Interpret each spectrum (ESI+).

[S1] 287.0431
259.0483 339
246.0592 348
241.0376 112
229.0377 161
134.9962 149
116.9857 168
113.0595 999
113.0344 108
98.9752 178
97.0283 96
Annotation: Precursor loses CO to 259.0483, CH2O2 to 241.0376. By mass alone: 113.0595 C6H9O2+, 113.0344 C4H5N2O2+, 97.0283 C5H5O2+. Retention time: 48 s.

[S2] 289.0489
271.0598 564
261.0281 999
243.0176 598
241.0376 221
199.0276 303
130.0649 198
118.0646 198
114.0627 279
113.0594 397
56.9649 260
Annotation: Likely metal adduct ion. Retention time: 108 s.

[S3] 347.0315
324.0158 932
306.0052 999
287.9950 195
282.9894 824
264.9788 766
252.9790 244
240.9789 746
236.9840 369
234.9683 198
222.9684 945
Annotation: Probably not a sample metabolite as such: iron adduct ion, FeC14H15N2O5+. Retention time: 101 s.

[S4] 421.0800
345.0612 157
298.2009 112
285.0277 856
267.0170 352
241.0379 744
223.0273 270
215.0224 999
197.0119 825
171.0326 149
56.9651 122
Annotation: Formula candidates: C17H17N4O7S+ (score 0.26, explains 88%). Retention time: 94 s.

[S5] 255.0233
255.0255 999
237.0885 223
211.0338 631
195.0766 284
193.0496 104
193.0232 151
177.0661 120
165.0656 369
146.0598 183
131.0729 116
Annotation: Precursor loses CO2 to 211.0338. Retention time: 107 s.

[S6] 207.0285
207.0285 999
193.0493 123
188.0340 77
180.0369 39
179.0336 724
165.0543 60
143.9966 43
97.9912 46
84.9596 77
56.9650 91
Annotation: Tentative composition C10H7O5+. Retention time: 93 s.
Assigned peaks: 207.0285 C10H7O5+ (precursor); 179.0336 C9H7O4+
Structure candidates for C10H6O5 [M+H]+, most likely first: Flaviolin, O=C1C=C(O)c2c(O)cc(O)cc2C1=O (0.25); (5-hydroxy-4-oxochromen-2-yl) formate, O=COc1cc(=O)c2c(O)cccc2o1 (0.06); not listed (0.69)

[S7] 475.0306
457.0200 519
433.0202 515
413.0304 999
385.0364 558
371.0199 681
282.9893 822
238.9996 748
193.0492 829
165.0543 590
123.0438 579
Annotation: Likely metal adduct ion. Retention time: 104 s.

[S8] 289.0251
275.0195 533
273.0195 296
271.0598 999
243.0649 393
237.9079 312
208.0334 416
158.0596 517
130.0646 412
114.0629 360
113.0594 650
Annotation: No confident match or formula. Retention time: 62 s.

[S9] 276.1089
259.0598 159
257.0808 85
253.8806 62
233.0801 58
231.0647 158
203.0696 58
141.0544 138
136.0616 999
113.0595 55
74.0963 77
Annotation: Tentative composition C12H14N5O3+. Retention time: 45 s.
Assigned peaks: 141.0544 C7H9O3+; 136.0616 C5H6N5+; 113.0595 C6H9O2+

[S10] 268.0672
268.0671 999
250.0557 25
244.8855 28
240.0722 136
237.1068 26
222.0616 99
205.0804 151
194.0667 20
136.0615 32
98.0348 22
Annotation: Likely formula C9H9N5O5 ([M+H]+, ion C9H10N5O5+). Retention time: 70 s.
Assigned peaks: 268.0671 C9H10N5O5+ (precursor); 250.0557 C9H8N5O4+; 240.0722 C8H10N5O4+; 222.0616 C8H8N5O3+; 194.0667 C7H8N5O2+; 136.0615 C5H6N5+; 98.0348 C3H4N3O+

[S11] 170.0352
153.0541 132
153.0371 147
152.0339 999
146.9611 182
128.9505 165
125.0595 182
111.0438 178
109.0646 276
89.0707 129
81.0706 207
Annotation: By mass alone: 109.0646 C7H9O+. Retention time: 62 s.

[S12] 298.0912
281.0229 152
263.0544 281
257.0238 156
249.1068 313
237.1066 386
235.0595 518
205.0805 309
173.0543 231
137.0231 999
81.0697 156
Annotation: Tentative composition C13H16NO7+. Retention time: 97 s.
Assigned peaks: 263.0544 C13H11O6+; 235.0595 C12H11O5+; 137.0231 C7H5O3+; 81.0697 C6H9+

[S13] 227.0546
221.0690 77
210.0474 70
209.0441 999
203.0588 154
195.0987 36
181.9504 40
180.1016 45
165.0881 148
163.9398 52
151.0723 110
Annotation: Likely formula C10H10O6 ([M+H]+, ion C10H11O6+). Retention time: 113 s.
Assigned peaks: 209.0441 C10H9O5+

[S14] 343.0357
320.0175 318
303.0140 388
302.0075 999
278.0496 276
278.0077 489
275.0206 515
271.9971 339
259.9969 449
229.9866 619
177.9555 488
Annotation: Unassigned. Retention time: 53 s.

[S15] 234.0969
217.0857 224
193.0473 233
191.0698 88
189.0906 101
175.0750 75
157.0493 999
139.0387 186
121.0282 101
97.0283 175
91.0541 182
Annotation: Tentative composition C9H16NO6+. Retention time: 87 s.
Assigned peaks: 157.0493 C7H9O4+; 139.0387 C7H7O3+; 121.0282 C7H5O2+; 97.0283 C5H5O2+; 91.0541 C7H7+

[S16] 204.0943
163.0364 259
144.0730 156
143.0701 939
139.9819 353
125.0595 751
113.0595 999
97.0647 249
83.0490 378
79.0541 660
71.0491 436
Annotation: Likely formula C9H14O5 ([M+H]+, ion C9H15O5+). The selected precursor is its M+1 isotope peak. Retention time: 89 s.

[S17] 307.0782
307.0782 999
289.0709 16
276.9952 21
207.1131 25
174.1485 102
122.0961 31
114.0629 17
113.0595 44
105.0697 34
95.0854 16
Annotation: Tentative composition C13H16NaO7+. Another ion of the same compound would help confirm this. Retention time: 44 s.

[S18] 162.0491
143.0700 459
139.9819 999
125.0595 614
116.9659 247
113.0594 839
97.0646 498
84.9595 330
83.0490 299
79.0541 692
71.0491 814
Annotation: No confident match or formula. Retention time: 49 s.

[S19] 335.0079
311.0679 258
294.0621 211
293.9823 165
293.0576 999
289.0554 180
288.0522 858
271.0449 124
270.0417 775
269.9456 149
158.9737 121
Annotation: Probably not a sample metabolite as such: iron adduct ion, FeC10H16N2O5Cl+. Retention time: 42 s.

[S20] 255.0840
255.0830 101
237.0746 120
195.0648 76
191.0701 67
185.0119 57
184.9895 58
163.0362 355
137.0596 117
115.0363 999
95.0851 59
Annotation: Tentative composition C10H16NaO6+. Another ion of the same compound would help confirm this. Retention time: 42 s.
Assigned peaks: 255.0830 C10H16NaO6+ (precursor); 195.0648 C10H11O4+; 163.0362 C7H8NaO3+; 137.0596 C8H9O2+; 115.0363 C3H8NaO3+; 95.0851 C7H11+

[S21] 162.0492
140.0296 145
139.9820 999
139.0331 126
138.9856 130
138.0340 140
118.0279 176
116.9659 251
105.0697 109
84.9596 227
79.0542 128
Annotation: Not annotated. Retention time: 118 s.

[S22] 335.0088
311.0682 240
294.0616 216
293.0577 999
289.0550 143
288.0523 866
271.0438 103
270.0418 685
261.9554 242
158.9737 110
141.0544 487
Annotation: Probably not a sample metabolite as such: iron adduct ion, FeC10H16N2O5Cl+. Retention time: 85 s.

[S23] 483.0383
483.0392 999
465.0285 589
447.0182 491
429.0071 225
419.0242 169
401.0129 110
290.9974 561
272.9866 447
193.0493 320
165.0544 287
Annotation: Precursor loses H2O to 465.0285, 2 H2O to 447.0182, 3 H2O to 429.0071. Formula candidates: C19H15O15+ (score 0.87, explains 87%). Assuming C19H15O15+: fragments: 465.0285 C19H13O14+, 447.0182 C19H11O13+, 419.0242 C18H11O12+, 290.9974 C9H7O11+, 272.9866 C9H5O10+, 193.0493 C10H9O4+, 165.0544 C9H9O3+. Retention time: 103 s.

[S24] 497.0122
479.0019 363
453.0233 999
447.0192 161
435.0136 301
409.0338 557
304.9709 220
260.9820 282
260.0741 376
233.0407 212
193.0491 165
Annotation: Precursor loses H2O to 479.0019, CO2 to 453.0233. Retention time: 103 s.

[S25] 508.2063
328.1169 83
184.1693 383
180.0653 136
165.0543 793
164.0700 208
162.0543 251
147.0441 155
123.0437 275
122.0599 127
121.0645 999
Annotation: By mass alone: 123.0437 C7H7O2+, 122.0599 C7H8NO+, 121.0645 C8H9O+. Formula candidates: C27H30N3O7+ (score 0.30, explains 87%). Retention time: 54 s.

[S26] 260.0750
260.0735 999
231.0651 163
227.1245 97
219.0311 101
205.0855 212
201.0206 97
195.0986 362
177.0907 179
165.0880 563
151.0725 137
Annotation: Tentative composition C9H11N5NaO3+. Another ion of the same compound would help confirm this. Retention time: 109 s.

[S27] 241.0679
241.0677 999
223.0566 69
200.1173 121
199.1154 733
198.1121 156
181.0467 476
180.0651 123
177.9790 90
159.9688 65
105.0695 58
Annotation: Likely formula C9H14O6 ([M+Na]+, ion C9H14NaO6+). Retention time: 45 s.

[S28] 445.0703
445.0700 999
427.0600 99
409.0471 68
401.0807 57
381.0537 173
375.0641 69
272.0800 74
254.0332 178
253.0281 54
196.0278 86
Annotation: Precursor loses H2O to 427.0600, CO2 to 401.0807, CH2O2 + H2O to 381.0537. Retention time: 95 s.

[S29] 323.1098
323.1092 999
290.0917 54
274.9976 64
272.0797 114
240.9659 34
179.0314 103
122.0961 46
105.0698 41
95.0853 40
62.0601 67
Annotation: By mass alone: 122.0961 C8H12N+, 105.0698 C8H9+, 95.0853 C7H11+, 62.0601 C2H8NO+. Retention time: 43 s.

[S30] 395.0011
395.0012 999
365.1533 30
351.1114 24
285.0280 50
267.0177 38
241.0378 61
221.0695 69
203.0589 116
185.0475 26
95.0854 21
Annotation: By mass alone: 95.0854 C7H11+. Retention time: 116 s.

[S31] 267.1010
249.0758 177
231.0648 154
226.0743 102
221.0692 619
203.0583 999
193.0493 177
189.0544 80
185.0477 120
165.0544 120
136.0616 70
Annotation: By mass alone: 136.0616 C5H6N5+. Retention time: 111 s.

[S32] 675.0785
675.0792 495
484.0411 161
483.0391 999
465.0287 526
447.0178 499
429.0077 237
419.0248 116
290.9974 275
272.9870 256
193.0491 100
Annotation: Formula candidates: C27H24NaO19+ (score 0.32, explains 97%). Retention time: 99 s.

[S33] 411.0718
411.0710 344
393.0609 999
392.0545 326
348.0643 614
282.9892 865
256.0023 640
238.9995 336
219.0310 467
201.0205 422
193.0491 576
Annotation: Precursor loses H2O to 393.0609. Retention time: 107 s.

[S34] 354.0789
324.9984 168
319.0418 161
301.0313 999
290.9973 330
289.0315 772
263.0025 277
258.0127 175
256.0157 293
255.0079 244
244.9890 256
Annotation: Likely metal adduct ion. Retention time: 105 s.

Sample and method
Organism listed for the study: Alternaria
Mass spectrometer: Q Exactive
Preparation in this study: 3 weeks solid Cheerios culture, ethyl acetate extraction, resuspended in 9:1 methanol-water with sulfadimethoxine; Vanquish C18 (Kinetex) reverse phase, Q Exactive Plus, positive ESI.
Time: 3 weeks
Extract: ethyl acetate
Material: fungal culture extract
Method: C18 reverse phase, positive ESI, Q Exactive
Title: Chemical and Genetic Fungal Diversity
Repository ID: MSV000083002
